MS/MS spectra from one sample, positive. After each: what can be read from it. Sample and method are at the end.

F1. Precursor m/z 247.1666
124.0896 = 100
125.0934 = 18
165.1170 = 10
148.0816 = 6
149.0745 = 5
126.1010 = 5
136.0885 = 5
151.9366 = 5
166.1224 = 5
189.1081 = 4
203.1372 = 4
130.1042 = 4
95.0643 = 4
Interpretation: Best ion formula, uncertain: C12H19N6+. A better scan would help confirm this. Some main peaks are unassigned, so the spectrum may be mixed. It comes off at 8.3 min.

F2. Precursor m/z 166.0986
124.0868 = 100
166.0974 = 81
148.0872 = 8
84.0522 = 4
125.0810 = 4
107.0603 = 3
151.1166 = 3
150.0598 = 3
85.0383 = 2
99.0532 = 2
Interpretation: Neutral losses: C2H2O to 124.0868. Likely formula C8H11N3O ([M+H]+, ion C8H12N3O+). Estimated probability 0.83. It comes off at 8.5 min.
Possible structures for C8H11N3O [M+H]+ (probability): N-(2,4-diaminophenyl)acetamide, CC(=O)Nc1ccc(N)cc1N 6%; CC(=O)Nc1ccc(C)c(N)n1 (in silico) 5%; CC(=O)Nc1nc(N)ccc1C (in silico) 4%; CC(=O)Nc1cc(C)cc(N)n1 (in silico) 4%; not listed 81%

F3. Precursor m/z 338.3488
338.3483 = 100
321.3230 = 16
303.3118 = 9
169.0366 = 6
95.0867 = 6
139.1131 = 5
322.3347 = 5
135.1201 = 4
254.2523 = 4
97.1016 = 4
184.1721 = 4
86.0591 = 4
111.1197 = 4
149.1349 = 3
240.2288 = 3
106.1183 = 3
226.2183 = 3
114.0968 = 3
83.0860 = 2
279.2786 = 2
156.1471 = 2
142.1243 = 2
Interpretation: Neutral losses: NH3 to 321.3230, H2O + NH3 to 303.3118. Fragments with one fitting formula: 97.1016 C7H13+, 95.0867 C7H11+, 86.0591 C4H8NO+. Formula: undetermined. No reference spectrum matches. It comes off at 8.3 min.

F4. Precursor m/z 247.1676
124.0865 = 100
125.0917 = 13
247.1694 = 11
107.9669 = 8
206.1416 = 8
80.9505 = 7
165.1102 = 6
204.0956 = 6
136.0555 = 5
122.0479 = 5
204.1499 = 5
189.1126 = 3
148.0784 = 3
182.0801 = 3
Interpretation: Ion formula C12H19N6+; adduct and structure open. A better scan would help confirm this. Estimated probability 0.96. It comes off at 8.5 min.

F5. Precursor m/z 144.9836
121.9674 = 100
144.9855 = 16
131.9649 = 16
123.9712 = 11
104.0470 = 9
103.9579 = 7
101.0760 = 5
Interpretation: Best ion formula, uncertain: C5H2N2NaS+. A better scan would help confirm this. Some main peaks are unassigned, so the spectrum may be mixed. It comes off at 8.4 min.

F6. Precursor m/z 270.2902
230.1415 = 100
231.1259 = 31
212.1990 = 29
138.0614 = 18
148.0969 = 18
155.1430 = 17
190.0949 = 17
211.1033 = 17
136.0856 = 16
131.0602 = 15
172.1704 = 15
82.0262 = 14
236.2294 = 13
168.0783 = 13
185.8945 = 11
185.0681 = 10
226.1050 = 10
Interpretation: Formula: undetermined. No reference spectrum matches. It comes off at 8.6 min.

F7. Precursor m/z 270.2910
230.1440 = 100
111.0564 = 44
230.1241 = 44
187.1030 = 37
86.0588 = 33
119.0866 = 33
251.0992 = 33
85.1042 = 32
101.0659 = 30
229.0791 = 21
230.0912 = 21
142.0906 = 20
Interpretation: Formula: undetermined. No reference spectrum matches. It comes off at 8.4 min.

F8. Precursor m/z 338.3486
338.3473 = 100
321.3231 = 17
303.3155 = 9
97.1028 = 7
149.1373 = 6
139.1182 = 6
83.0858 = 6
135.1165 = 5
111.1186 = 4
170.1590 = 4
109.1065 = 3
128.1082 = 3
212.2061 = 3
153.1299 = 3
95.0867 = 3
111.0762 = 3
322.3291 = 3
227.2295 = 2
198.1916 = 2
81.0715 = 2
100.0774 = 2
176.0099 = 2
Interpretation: Neutral losses: NH3 to 321.3231. Fragments with one fitting formula: 135.1165 C10H15+, 128.1082 C7H14NO+, 83.0858 C6H11+. Formula: undetermined. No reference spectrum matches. It comes off at 8.3 min.

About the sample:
Organism or sample type: Homo sapiens
MS platform: impact
Sample: material: feces; method: C18 reverse phase, ESI positive, Maxis Impact HD; clinical group: healthy; time: day 0; extract: ethanol-water (9:1)
Project: Malawi Legume Study
Tags: Stool, metabolomics
